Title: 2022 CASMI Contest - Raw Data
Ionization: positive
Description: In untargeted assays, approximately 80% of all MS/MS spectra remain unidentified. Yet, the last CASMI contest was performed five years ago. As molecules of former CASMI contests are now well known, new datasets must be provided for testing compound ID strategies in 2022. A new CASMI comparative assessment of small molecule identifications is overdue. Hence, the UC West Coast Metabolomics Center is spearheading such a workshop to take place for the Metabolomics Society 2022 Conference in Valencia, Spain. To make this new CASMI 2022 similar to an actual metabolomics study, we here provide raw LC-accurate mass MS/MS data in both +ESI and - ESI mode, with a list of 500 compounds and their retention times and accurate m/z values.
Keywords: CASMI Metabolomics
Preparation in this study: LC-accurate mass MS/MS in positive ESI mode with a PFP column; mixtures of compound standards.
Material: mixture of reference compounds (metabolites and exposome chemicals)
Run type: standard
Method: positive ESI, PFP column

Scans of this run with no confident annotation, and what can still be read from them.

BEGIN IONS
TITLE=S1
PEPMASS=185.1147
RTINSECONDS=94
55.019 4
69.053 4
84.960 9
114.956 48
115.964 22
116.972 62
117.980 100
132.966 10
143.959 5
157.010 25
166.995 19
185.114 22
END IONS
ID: Likely inorganic or metal-containing ion. Estimated probability 0.80.

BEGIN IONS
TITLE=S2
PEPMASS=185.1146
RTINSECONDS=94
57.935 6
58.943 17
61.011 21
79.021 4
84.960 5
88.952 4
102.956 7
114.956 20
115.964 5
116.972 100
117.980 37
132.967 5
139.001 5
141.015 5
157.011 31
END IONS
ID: Likely inorganic or metal-containing ion. This scan alone may not settle the call. Estimated probability 0.78.

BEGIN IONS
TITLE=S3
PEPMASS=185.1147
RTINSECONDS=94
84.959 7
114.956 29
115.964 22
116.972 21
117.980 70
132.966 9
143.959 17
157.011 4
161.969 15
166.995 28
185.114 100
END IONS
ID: Likely inorganic or metal-containing ion. This scan alone may not settle the call. Estimated probability 0.78.

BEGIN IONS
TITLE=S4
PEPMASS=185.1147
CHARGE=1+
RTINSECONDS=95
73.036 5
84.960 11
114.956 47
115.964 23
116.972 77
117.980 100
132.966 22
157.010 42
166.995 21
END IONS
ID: Likely inorganic or metal-containing ion. Estimated probability 0.80.

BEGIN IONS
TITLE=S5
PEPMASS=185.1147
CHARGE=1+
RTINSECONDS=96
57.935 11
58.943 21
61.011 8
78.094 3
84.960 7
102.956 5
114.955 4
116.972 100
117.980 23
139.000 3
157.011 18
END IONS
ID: Likely inorganic or metal-containing ion. This scan alone may not settle the call. Estimated probability 0.78.

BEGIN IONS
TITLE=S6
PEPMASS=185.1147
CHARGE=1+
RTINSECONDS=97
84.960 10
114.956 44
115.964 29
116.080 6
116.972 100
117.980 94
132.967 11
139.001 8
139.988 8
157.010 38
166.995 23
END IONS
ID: Likely inorganic or metal-containing ion. This scan alone may not settle the call. Estimated probability 0.78.

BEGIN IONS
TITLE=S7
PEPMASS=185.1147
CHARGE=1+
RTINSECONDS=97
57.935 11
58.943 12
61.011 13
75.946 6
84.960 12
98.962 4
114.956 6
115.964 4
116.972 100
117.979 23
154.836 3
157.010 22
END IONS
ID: Likely inorganic or metal-containing ion. Estimated probability 0.80.

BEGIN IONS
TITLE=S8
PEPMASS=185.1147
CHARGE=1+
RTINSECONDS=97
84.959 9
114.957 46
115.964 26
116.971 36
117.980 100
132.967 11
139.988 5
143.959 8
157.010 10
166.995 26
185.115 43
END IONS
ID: Likely inorganic or metal-containing ion. Estimated probability 0.80.

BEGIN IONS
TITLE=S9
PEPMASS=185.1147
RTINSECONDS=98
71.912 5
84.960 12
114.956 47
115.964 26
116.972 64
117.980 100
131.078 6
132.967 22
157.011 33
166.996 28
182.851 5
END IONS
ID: Likely inorganic or metal-containing ion. Estimated probability 0.80.

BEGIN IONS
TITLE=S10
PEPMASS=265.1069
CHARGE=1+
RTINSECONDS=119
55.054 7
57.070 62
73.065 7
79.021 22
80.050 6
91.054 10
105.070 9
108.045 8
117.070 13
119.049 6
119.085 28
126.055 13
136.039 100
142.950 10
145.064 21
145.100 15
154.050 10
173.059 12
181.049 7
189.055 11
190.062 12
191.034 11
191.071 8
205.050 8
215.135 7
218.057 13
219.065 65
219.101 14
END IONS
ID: Likely formula C14H16O5 ([M+H]+, ion C14H17O5+). Estimated probability 0.96.
Fragment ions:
219.101 C13H15O3+
219.065 C12H11O4+
218.057 C12H10O4+•
205.050 C11H9O4+
191.071 C11H11O3+
191.034 C10H7O4+
190.062 C11H10O3+•
189.055 C11H9O3+
181.049 C9H9O4+
173.059 C11H9O2+
145.100 C11H13+
145.064 C10H9O+
119.085 C9H11+
119.049 C8H7O+
117.070 C9H9+
105.070 C8H9+
91.054 C7H7+
73.065 C4H9O+
57.070 C4H9+
55.054 C4H7+
Ranked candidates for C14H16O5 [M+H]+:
CCC1(C)C(=O)C=C2C(=COC(C(=O)O)=C2C)C1O 41%
none of these 59%

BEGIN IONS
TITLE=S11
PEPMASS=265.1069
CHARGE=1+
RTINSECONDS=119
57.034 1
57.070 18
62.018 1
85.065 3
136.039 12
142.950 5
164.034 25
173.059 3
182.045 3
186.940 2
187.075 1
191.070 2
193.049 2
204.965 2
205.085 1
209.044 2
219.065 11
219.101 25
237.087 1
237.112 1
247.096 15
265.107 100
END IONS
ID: Likely formula C14H16O5 ([M+H]+, ion C14H17O5+). Estimated probability 0.93.
Fragment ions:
265.107 C14H17O5+ precursor
247.096 C14H15O4+
237.112 C13H17O4+
219.101 C13H15O3+
219.065 C12H11O4+
209.044 C10H9O5+
205.085 C12H13O3+
193.049 C10H9O4+
191.070 C11H11O3+
187.075 C12H11O2+
173.059 C11H9O2+
85.065 C5H9O+
57.070 C4H9+
Ranked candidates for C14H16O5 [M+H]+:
CCC1(C)C(=O)C=C2C(=COC(C(=O)O)=C2C)C1O 18%
none of these 82%

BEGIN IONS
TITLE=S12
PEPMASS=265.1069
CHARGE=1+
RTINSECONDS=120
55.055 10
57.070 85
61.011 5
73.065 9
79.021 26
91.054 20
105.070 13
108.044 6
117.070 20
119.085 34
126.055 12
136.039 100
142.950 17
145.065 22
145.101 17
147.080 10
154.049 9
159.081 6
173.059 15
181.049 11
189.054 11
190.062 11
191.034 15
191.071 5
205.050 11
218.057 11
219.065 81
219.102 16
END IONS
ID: Likely formula C14H16O5 ([M+H]+, ion C14H17O5+). Estimated probability 0.96.
Fragment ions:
219.102 C13H15O3+
219.065 C12H11O4+
218.057 C12H10O4+•
205.050 C11H9O4+
191.071 C11H11O3+
191.034 C10H7O4+
190.062 C11H10O3+•
189.054 C11H9O3+
181.049 C9H9O4+
173.059 C11H9O2+
159.081 C11H11O+
147.080 C10H11O+
145.101 C11H13+
145.065 C10H9O+
119.085 C9H11+
117.070 C9H9+
105.070 C8H9+
91.054 C7H7+
73.065 C4H9O+
57.070 C4H9+
55.055 C4H7+
Ranked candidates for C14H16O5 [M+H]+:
CCC1(C)C(=O)C=C2C(=COC(C(=O)O)=C2C)C1O 41%
none of these 59%

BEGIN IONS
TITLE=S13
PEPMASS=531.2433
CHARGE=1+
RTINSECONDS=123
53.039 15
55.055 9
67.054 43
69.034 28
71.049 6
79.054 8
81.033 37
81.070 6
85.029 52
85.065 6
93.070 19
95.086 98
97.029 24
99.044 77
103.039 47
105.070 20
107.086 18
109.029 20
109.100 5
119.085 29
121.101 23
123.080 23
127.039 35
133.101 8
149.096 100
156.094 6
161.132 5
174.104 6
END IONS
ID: Ion formula probably C25H39O12+. Estimated probability 0.51.
Fragment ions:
161.132 C12H17+
149.096 C10H13O+
133.101 C10H13+
127.039 C6H7O3+
123.080 C8H11O+
121.101 C9H13+
119.085 C9H11+
109.100 C8H13+
109.029 C6H5O2+
107.086 C8H11+
105.070 C8H9+
103.039 C4H7O3+
99.044 C5H7O2+
97.029 C5H5O2+
95.086 C7H11+
93.070 C7H9+
85.065 C5H9O+
85.029 C4H5O2+
81.070 C6H9+
81.033 C5H5O+
79.054 C6H7+
71.049 C4H7O+
69.034 C4H5O+
67.054 C5H7+
55.055 C4H7+
53.039 C4H5+

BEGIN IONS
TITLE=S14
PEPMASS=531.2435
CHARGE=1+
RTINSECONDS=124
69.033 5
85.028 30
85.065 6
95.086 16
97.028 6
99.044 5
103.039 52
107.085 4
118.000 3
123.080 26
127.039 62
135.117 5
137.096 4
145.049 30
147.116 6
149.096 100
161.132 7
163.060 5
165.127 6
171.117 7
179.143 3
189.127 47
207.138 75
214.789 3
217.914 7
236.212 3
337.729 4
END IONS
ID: Likely formula C25H38O12 ([M+H]+, ion C25H39O12+). Estimated probability 0.78.
Fragment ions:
207.138 C13H19O2+
189.127 C13H17O+
171.117 C13H15+
165.127 C11H17O+
163.060 C6H11O5+
161.132 C12H17+
149.096 C10H13O+
147.116 C11H15+
145.049 C6H9O4+
135.117 C10H15+
127.039 C6H7O3+
123.080 C8H11O+
103.039 C4H7O3+
99.044 C5H7O2+
97.028 C5H5O2+
95.086 C7H11+
85.065 C5H9O+
85.028 C4H5O2+
69.033 C4H5O+

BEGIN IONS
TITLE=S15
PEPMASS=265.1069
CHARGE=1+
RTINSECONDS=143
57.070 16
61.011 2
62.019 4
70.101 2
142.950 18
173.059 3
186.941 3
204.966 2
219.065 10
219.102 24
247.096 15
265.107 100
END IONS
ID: Likely formula C14H16O5 ([M+H]+, ion C14H17O5+). Estimated probability 0.89.
Fragment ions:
265.107 C14H17O5+ precursor
247.096 C14H15O4+
219.102 C13H15O3+
219.065 C12H11O4+
173.059 C11H9O2+
57.070 C4H9+
Ranked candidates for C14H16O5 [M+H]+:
3-(3-hydroxypropyl)-6,7-dimethoxyisochromen-1-one, COc1cc2cc(CCCO)oc(=O)c2cc1OC 4%
O=C(O)Cc1c2c(c(O)c3c1OCCC3)OCCC2 3%
Pestalasin a, COc1cc(OC)c2oc(=O)c(CC(C)O)cc2c1 3%
none of these 90%

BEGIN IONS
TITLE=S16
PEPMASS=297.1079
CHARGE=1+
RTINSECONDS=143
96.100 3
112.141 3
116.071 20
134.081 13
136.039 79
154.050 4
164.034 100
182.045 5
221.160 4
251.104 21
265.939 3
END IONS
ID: Likely COC(=O)C(NC(=O)c1cccc(NC=O)c1O)C(C)O (C13H16N2O6, [M+H]+). Likely class: Benzene and substituted derivatives. Estimated probability 0.81.
Fragment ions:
182.045 C8H8NO4+
164.034 C8H6NO3+ (*C(=O)c1cccc(NC=O)c1O)
136.039 C7H6NO2+ (*c1cccc(NC=O)c1O)
134.081 C5H12NO3+ (*NC(C(=O)OC)C(C)O)
116.071 C5H10NO2+
Ranked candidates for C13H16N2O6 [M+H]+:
COC(=O)C(NC(=O)c1cccc(NC=O)c1O)C(C)O 81%
none of these 19%

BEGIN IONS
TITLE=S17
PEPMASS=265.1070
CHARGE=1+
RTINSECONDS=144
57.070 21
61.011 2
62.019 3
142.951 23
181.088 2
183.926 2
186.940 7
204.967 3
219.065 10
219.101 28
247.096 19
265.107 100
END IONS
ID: Likely formula C14H16O5 ([M+H]+, ion C14H17O5+). Estimated probability 0.89.
Fragment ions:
265.107 C14H17O5+ precursor
247.096 C14H15O4+
219.101 C13H15O3+
219.065 C12H11O4+
57.070 C4H9+
Ranked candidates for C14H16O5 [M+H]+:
3-(3-hydroxypropyl)-6,7-dimethoxyisochromen-1-one, COc1cc2cc(CCCO)oc(=O)c2cc1OC 4%
O=C(O)Cc1c2c(c(O)c3c1OCCC3)OCCC2 3%
Pestalasin a, COc1cc(OC)c2oc(=O)c(CC(C)O)cc2c1 3%
none of these 90%

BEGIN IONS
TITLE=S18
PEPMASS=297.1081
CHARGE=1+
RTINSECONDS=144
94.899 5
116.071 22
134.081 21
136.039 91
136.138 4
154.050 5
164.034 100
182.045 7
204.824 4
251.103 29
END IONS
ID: Likely COC(=O)C(NC(=O)c1cccc(NC=O)c1O)C(C)O (C13H16N2O6, [M+H]+). Likely class: Benzene and substituted derivatives. Estimated probability 0.82.
Fragment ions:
251.103 C12H15N2O4+
182.045 C8H8NO4+
164.034 C8H6NO3+ (*C(=O)c1cccc(NC=O)c1O)
154.050 C7H8NO3+
136.039 C7H6NO2+ (*c1cccc(NC=O)c1O)
134.081 C5H12NO3+ (*NC(C(=O)OC)C(C)O)
116.071 C5H10NO2+
Ranked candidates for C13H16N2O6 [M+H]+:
COC(=O)C(NC(=O)c1cccc(NC=O)c1O)C(C)O 82%
none of these 18%

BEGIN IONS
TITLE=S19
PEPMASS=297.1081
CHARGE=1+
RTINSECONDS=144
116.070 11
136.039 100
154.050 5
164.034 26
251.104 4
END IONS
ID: Likely COC(=O)C(NC(=O)c1cccc(NC=O)c1O)C(C)O (C13H16N2O6, [M+H]+). Likely class: Benzene and substituted derivatives. Estimated probability 0.81.
Fragment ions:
164.034 C8H6NO3+ (*C(=O)c1cccc(NC=O)c1O)
154.050 C7H8NO3+
136.039 C7H6NO2+ (*c1cccc(NC=O)c1O)
116.070 C5H10NO2+
Ranked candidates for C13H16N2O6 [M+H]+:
COC(=O)C(NC(=O)c1cccc(NC=O)c1O)C(C)O 81%
none of these 19%
